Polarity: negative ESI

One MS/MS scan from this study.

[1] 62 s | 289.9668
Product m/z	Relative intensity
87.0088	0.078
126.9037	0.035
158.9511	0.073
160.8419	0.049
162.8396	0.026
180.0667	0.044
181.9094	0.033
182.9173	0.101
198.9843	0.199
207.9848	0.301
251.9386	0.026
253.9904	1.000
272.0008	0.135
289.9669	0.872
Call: Neutral losses: HCl to 253.9904.
